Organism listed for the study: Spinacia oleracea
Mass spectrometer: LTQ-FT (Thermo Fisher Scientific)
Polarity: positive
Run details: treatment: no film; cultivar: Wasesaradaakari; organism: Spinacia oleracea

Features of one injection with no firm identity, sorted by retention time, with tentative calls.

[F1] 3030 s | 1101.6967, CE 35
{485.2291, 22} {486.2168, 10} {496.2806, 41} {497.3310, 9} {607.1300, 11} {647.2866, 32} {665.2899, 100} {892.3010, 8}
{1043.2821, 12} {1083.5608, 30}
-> Tentatively Aureobasidin A, CCC(C)C1NC(=O)C2CCCN2C(=O)C(Cc2ccccc2)N(C)C(=O)C(Cc2ccccc2)NC(=O)C(C(C)C)N(C)C(=O)C(C(C)CC)OC(=O)C(C(C)(C)O)N(C)C(=O)C(CC(C)C)NC(=O)C(C(C)C)N(C)C1=O or a related isomer (C60H92N8O11, [M+H]+). This scan alone may not settle the call.
Possible structures for C60H92N8O11 [M+H]+ (probability): 0.52 Aureobasidin A, CCC(C)C1NC(=O)C2CCCN2C(=O)C(Cc2ccccc2)N(C)C(=O)C(Cc2ccccc2)NC(=O)C(C(C)C)N(C)C(=O)C(C(C)CC)OC(=O)C(C(C)(C)O)N(C)C(=O)C(CC(C)C)NC(=O)C(C(C)C)N(C)C1=O | 0.03 CCC(C)C1OC(=O)C(C(C)(C)O)N(C)C(=O)C(CC(C)C)NC(=O)C(C(C)C)N(C)C(=O)C(CC(C)C)NC(=O)C2CCCN2C(=O)C(Cc2ccccc2)N(C)C(=O)C(Cc2ccccc2)NC(=O)C(C(C)C)N(C)C1=O | 0.45 other

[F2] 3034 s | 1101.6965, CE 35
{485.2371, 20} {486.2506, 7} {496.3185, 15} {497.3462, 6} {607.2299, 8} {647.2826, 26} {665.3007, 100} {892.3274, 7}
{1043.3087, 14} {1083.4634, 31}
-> Tentatively Aureobasidin A, CCC(C)C1NC(=O)C2CCCN2C(=O)C(Cc2ccccc2)N(C)C(=O)C(Cc2ccccc2)NC(=O)C(C(C)C)N(C)C(=O)C(C(C)CC)OC(=O)C(C(C)(C)O)N(C)C(=O)C(CC(C)C)NC(=O)C(C(C)C)N(C)C1=O or a related isomer (C60H92N8O11, [M+H]+). This scan alone may not settle the call.
Possible structures for C60H92N8O11 [M+H]+ (probability): 0.52 Aureobasidin A, CCC(C)C1NC(=O)C2CCCN2C(=O)C(Cc2ccccc2)N(C)C(=O)C(Cc2ccccc2)NC(=O)C(C(C)C)N(C)C(=O)C(C(C)CC)OC(=O)C(C(C)(C)O)N(C)C(=O)C(CC(C)C)NC(=O)C(C(C)C)N(C)C1=O | 0.03 CCC(C)C1OC(=O)C(C(C)(C)O)N(C)C(=O)C(CC(C)C)NC(=O)C(C(C)C)N(C)C(=O)C(CC(C)C)NC(=O)C2CCCN2C(=O)C(Cc2ccccc2)N(C)C(=O)C(Cc2ccccc2)NC(=O)C(C(C)C)N(C)C1=O | 0.45 other

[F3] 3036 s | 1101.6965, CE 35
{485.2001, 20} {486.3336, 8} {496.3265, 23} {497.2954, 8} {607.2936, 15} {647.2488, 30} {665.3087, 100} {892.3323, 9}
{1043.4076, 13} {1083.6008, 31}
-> Tentatively Aureobasidin A, CCC(C)C1NC(=O)C2CCCN2C(=O)C(Cc2ccccc2)N(C)C(=O)C(Cc2ccccc2)NC(=O)C(C(C)C)N(C)C(=O)C(C(C)CC)OC(=O)C(C(C)(C)O)N(C)C(=O)C(CC(C)C)NC(=O)C(C(C)C)N(C)C1=O or a related isomer (C60H92N8O11, [M+H]+). This scan alone may not settle the call.
Possible structures for C60H92N8O11 [M+H]+ (probability): 0.52 Aureobasidin A, CCC(C)C1NC(=O)C2CCCN2C(=O)C(Cc2ccccc2)N(C)C(=O)C(Cc2ccccc2)NC(=O)C(C(C)C)N(C)C(=O)C(C(C)CC)OC(=O)C(C(C)(C)O)N(C)C(=O)C(CC(C)C)NC(=O)C(C(C)C)N(C)C1=O | 0.03 CCC(C)C1OC(=O)C(C(C)(C)O)N(C)C(=O)C(CC(C)C)NC(=O)C(C(C)C)N(C)C(=O)C(CC(C)C)NC(=O)C2CCCN2C(=O)C(Cc2ccccc2)N(C)C(=O)C(Cc2ccccc2)NC(=O)C(C(C)C)N(C)C1=O | 0.45 other

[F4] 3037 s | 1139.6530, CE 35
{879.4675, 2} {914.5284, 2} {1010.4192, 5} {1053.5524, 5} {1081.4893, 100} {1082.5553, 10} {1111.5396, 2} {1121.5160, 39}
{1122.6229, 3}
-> Best ion formula, uncertain: C60H92KN8O11+. Another ion of the same compound would help confirm this. Much of the strong signal is not assigned to this ion.

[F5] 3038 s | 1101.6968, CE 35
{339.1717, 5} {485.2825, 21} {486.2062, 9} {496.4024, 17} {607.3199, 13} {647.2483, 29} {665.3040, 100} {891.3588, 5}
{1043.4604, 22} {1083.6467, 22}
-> Best ion formula, uncertain: C60H93N8O11+.
Possible structures for C60H92N8O11 [M+H]+ (probability): 0.30 Aureobasidin A, CCC(C)C1NC(=O)C2CCCN2C(=O)C(Cc2ccccc2)N(C)C(=O)C(Cc2ccccc2)NC(=O)C(C(C)C)N(C)C(=O)C(C(C)CC)OC(=O)C(C(C)(C)O)N(C)C(=O)C(CC(C)C)NC(=O)C(C(C)C)N(C)C1=O | 0.70 other

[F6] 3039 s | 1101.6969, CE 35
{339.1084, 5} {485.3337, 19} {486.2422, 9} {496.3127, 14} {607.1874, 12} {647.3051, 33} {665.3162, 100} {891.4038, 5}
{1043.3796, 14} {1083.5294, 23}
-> Tentatively Aureobasidin A, CCC(C)C1NC(=O)C2CCCN2C(=O)C(Cc2ccccc2)N(C)C(=O)C(Cc2ccccc2)NC(=O)C(C(C)C)N(C)C(=O)C(C(C)CC)OC(=O)C(C(C)(C)O)N(C)C(=O)C(CC(C)C)NC(=O)C(C(C)C)N(C)C1=O or a related isomer (C60H92N8O11, [M+H]+). This scan alone may not settle the call.
Possible structures for C60H92N8O11 [M+H]+ (probability): 0.52 Aureobasidin A, CCC(C)C1NC(=O)C2CCCN2C(=O)C(Cc2ccccc2)N(C)C(=O)C(Cc2ccccc2)NC(=O)C(C(C)C)N(C)C(=O)C(C(C)CC)OC(=O)C(C(C)(C)O)N(C)C(=O)C(CC(C)C)NC(=O)C(C(C)C)N(C)C1=O | 0.03 CCC(C)C1OC(=O)C(C(C)(C)O)N(C)C(=O)C(CC(C)C)NC(=O)C(C(C)C)N(C)C(=O)C(CC(C)C)NC(=O)C2CCCN2C(=O)C(Cc2ccccc2)N(C)C(=O)C(Cc2ccccc2)NC(=O)C(C(C)C)N(C)C1=O | 0.45 other

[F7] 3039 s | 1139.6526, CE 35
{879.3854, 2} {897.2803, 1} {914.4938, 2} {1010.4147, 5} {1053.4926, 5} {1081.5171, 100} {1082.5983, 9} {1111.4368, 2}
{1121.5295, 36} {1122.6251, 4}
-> Best ion formula, uncertain: C60H92KN8O11+. Another ion of the same compound would help confirm this. Much of the strong signal is not assigned to this ion.

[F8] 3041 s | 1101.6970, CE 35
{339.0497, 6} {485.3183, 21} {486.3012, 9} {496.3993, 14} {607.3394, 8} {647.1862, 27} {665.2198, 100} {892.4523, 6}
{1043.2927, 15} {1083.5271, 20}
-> Tentatively Aureobasidin A, CCC(C)C1NC(=O)C2CCCN2C(=O)C(Cc2ccccc2)N(C)C(=O)C(Cc2ccccc2)NC(=O)C(C(C)C)N(C)C(=O)C(C(C)CC)OC(=O)C(C(C)(C)O)N(C)C(=O)C(CC(C)C)NC(=O)C(C(C)C)N(C)C1=O or a related isomer (C60H92N8O11, [M+H]+).
Possible structures for C60H92N8O11 [M+H]+ (probability): 0.56 Aureobasidin A, CCC(C)C1NC(=O)C2CCCN2C(=O)C(Cc2ccccc2)N(C)C(=O)C(Cc2ccccc2)NC(=O)C(C(C)C)N(C)C(=O)C(C(C)CC)OC(=O)C(C(C)(C)O)N(C)C(=O)C(CC(C)C)NC(=O)C(C(C)C)N(C)C1=O | 0.04 CCC(C)C1OC(=O)C(C(C)(C)O)N(C)C(=O)C(CC(C)C)NC(=O)C(C(C)C)N(C)C(=O)C(CC(C)C)NC(=O)C2CCCN2C(=O)C(Cc2ccccc2)N(C)C(=O)C(Cc2ccccc2)NC(=O)C(C(C)C)N(C)C1=O | 0.40 other
Peak formulas, by exact mass: 665.2198 C31H33N6O11+

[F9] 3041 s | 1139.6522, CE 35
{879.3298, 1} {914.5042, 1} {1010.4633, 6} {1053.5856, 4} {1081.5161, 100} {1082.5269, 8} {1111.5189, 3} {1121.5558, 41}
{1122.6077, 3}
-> Best ion formula, uncertain: C60H92KN8O11+. Another ion of the same compound would help confirm this. Much of the strong signal is not assigned to this ion.

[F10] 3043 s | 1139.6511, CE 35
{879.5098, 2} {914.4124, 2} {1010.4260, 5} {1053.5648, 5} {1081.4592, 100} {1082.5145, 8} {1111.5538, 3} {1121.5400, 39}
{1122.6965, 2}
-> Best ion formula, uncertain: C60H92KN8O11+. Another ion of the same compound would help confirm this. Much of the strong signal is not assigned to this ion.

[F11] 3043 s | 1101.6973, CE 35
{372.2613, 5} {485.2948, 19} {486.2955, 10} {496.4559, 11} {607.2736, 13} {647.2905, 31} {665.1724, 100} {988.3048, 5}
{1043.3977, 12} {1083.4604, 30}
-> Best ion formula, uncertain: C60H93N8O11+. Much of the strong signal is not assigned to this ion.

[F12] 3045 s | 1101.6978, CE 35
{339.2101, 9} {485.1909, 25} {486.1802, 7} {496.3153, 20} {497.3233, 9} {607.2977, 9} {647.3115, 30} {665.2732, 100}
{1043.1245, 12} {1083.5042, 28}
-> Tentatively Aureobasidin A, CCC(C)C1NC(=O)C2CCCN2C(=O)C(Cc2ccccc2)N(C)C(=O)C(Cc2ccccc2)NC(=O)C(C(C)C)N(C)C(=O)C(C(C)CC)OC(=O)C(C(C)(C)O)N(C)C(=O)C(CC(C)C)NC(=O)C(C(C)C)N(C)C1=O or a related isomer (C60H92N8O11, [M+H]+). This scan alone may not settle the call.
Possible structures for C60H92N8O11 [M+H]+ (probability): 0.52 Aureobasidin A, CCC(C)C1NC(=O)C2CCCN2C(=O)C(Cc2ccccc2)N(C)C(=O)C(Cc2ccccc2)NC(=O)C(C(C)C)N(C)C(=O)C(C(C)CC)OC(=O)C(C(C)(C)O)N(C)C(=O)C(CC(C)C)NC(=O)C(C(C)C)N(C)C1=O | 0.03 CCC(C)C1OC(=O)C(C(C)(C)O)N(C)C(=O)C(CC(C)C)NC(=O)C(C(C)C)N(C)C(=O)C(CC(C)C)NC(=O)C2CCCN2C(=O)C(Cc2ccccc2)N(C)C(=O)C(Cc2ccccc2)NC(=O)C(C(C)C)N(C)C1=O | 0.45 other

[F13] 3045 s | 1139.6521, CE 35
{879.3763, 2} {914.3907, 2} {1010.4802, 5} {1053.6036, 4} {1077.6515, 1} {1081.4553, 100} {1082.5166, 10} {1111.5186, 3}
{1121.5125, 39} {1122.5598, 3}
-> Best ion formula, uncertain: C60H92KN8O11+. Another ion of the same compound would help confirm this. Much of the strong signal is not assigned to this ion.

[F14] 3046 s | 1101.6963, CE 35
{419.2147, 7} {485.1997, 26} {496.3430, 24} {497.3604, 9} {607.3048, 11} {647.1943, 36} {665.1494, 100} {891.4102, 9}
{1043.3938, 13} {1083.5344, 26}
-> Best ion formula, uncertain: C60H93N8O11+. This scan alone may not settle the call. Much of the strong signal is not assigned to this ion.

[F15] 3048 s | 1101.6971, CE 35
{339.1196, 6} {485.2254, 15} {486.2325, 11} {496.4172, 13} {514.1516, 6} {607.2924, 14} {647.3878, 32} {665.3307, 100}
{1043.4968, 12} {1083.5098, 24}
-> Tentatively Aureobasidin A, CCC(C)C1NC(=O)C2CCCN2C(=O)C(Cc2ccccc2)N(C)C(=O)C(Cc2ccccc2)NC(=O)C(C(C)C)N(C)C(=O)C(C(C)CC)OC(=O)C(C(C)(C)O)N(C)C(=O)C(CC(C)C)NC(=O)C(C(C)C)N(C)C1=O or a related isomer (C60H92N8O11, [M+H]+). This scan alone may not settle the call.
Possible structures for C60H92N8O11 [M+H]+ (probability): 0.52 Aureobasidin A, CCC(C)C1NC(=O)C2CCCN2C(=O)C(Cc2ccccc2)N(C)C(=O)C(Cc2ccccc2)NC(=O)C(C(C)C)N(C)C(=O)C(C(C)CC)OC(=O)C(C(C)(C)O)N(C)C(=O)C(CC(C)C)NC(=O)C(C(C)C)N(C)C1=O | 0.03 CCC(C)C1OC(=O)C(C(C)(C)O)N(C)C(=O)C(CC(C)C)NC(=O)C(C(C)C)N(C)C(=O)C(CC(C)C)NC(=O)C2CCCN2C(=O)C(Cc2ccccc2)N(C)C(=O)C(Cc2ccccc2)NC(=O)C(C(C)C)N(C)C1=O | 0.45 other
